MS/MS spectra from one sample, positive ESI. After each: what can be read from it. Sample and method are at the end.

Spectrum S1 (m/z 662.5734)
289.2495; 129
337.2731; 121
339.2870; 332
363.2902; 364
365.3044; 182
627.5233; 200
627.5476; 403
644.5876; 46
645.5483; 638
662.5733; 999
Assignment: Tentative composition C41H76NO5+. Eluted at 470 s.

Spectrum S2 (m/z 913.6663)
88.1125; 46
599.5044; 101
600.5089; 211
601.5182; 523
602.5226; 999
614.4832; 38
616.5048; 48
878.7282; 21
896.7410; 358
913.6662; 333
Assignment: Tentative composition C57H94KO6+. Another ion of the same compound would help confirm this. Eluted at 585 s.

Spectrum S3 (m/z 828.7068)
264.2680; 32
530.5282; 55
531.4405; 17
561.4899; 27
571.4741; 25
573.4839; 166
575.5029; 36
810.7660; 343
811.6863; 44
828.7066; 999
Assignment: Tentative composition C52H94NO6+. This scan alone may not settle the call. Eluted at 584 s.

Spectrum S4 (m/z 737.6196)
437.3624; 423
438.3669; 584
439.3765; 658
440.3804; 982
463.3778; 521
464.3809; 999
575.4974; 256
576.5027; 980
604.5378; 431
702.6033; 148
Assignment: Tentative composition C47H81N2O4+. Another ion of the same compound would help confirm this. Eluted at 558 s.

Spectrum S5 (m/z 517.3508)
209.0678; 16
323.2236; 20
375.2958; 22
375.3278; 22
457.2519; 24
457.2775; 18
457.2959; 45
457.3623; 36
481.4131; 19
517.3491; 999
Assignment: Composition C29H50NaO6+; not identified further. Another ion of the same compound would help confirm this. Eluted at 233 s.

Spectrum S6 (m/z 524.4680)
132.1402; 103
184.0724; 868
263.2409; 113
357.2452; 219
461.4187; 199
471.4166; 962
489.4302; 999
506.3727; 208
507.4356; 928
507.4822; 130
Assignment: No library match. No confident formula. Mass differences fit H2O + NH3 to 489.4302. Eluted at 234 s.

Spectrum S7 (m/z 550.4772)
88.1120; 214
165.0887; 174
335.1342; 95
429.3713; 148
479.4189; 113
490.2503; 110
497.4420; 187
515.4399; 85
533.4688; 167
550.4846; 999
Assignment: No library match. No confident formula. Mass differences fit H2O + NH3 to 515.4399. By mass alone: 88.1120 C5H14N+. Eluted at 295 s.

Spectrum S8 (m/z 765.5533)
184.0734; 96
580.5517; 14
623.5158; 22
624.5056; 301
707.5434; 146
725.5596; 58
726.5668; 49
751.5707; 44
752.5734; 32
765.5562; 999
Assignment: Tentative composition C43H78N2O7P+. Eluted at 365 s.

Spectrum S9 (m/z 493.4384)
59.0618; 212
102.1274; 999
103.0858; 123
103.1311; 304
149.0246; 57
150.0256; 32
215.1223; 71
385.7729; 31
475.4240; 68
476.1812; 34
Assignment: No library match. No confident formula. By mass alone: 103.0858 C4H11N2O+, 102.1274 C6H16N+. Eluted at 238 s.

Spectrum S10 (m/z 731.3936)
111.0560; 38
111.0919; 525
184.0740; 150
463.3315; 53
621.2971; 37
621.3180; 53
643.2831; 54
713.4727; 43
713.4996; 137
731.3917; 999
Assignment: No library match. No confident formula. By mass alone: 111.0919 C6H11N2+, 111.0560 C5H7N2O+. Eluted at 285 s.

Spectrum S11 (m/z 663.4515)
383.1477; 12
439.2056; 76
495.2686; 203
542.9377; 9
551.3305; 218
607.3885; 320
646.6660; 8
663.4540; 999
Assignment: Likely Tris(2,4-di-tert-butylphenyl)phosphate, CC(C)(C)c1ccc(OP(=O)(Oc2ccc(C(C)(C)C)cc2C(C)(C)C)Oc2ccc(C(C)(C)C)cc2C(C)(C)C)c(C(C)(C)C)c1 or a close isomer (C42H63O4P, [M+H]+). Likely class: Organic phosphoric acids and derivatives. Eluted at 591 s.
Structure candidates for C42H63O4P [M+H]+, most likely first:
  Tris(2,4-di-tert-butylphenyl)phosphate, CC(C)(C)c1ccc(OP(=O)(Oc2ccc(C(C)(C)C)cc2C(C)(C)C)Oc2ccc(C(C)(C)C)cc2C(C)(C)C)c(C(C)(C)C)c1: 39%
  tris(3,5-ditert-butylphenyl) phosphate, CC(C)(C)c1cc(OP(=O)(Oc2cc(C(C)(C)C)cc(C(C)(C)C)c2)Oc2cc(C(C)(C)C)cc(C(C)(C)C)c2)cc(C(C)(C)C)c1: 4%
  not listed: 57%

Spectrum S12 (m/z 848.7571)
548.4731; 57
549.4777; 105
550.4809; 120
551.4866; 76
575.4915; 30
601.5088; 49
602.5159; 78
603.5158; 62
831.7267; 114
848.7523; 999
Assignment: Tentative composition C53H100NO6+. What was isolated is the M+2 isotope of that ion. Eluted at 599 s.

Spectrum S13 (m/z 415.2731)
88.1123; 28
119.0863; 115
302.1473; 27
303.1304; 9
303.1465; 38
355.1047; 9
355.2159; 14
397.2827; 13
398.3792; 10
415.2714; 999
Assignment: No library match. No confident formula. By mass alone: 119.0863 C9H11+, 88.1123 C5H14N+. Eluted at 210 s.

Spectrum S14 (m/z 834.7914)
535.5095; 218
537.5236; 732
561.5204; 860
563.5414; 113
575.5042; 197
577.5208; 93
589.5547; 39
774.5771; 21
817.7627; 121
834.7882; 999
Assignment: Composition C53H104NO5+; not identified further. Eluted at 647 s.

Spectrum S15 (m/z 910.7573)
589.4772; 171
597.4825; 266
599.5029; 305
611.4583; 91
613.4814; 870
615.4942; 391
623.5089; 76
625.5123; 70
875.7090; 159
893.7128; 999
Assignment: Composition C57H100NO7+; not identified further. Eluted at 537 s.

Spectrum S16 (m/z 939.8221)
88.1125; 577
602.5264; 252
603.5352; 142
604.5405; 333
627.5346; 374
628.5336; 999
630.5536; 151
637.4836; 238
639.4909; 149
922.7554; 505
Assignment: Composition C57H111O9+; not identified further. Eluted at 593 s.

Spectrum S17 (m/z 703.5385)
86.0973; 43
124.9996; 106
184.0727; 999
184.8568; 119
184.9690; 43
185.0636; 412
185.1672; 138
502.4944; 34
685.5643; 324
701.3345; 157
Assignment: Tentatively the lipid SM 33:2;O3 (C38H75N2O7P, [M+H]+). Eluted at 355 s.

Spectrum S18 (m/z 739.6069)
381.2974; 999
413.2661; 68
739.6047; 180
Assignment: Composition C42H84NaO8+; not identified further. This scan alone may not settle the call. Eluted at 224 s.

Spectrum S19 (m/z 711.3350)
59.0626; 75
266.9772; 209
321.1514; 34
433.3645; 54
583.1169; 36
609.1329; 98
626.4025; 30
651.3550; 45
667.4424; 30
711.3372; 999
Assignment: Tentative composition C37H52NaO12+. Eluted at 227 s.

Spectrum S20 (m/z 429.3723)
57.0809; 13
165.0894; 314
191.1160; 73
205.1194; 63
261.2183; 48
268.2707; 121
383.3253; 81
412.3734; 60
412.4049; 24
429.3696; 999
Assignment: Tentative composition C29H49O2+. May be an in-source fragment. Eluted at 309 s.

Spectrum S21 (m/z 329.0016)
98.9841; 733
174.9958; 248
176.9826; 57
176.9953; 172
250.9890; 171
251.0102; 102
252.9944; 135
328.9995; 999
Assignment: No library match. Tentative formulas, best first: C13H8F2O6P+ 0.26. Eluted at 445 s.

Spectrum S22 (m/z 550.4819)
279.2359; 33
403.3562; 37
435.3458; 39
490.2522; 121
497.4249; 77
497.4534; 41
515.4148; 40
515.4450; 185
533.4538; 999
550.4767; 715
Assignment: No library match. Tentative formulas, best first: C34H64NO4+ 0.88. The first would be C34H60O4 as [M+NH4]+. Mass differences fit NH3 to 533.4538, H2O + NH3 to 515.4450. Eluted at 232 s.

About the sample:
Organism or sample type: Homo sapiens
Clinical group: fatty liver disease (NAFLD)
Material: serum
Method: positive mode QTOF
Time: 1 month
Treatment: subcutaneous leptin
Project: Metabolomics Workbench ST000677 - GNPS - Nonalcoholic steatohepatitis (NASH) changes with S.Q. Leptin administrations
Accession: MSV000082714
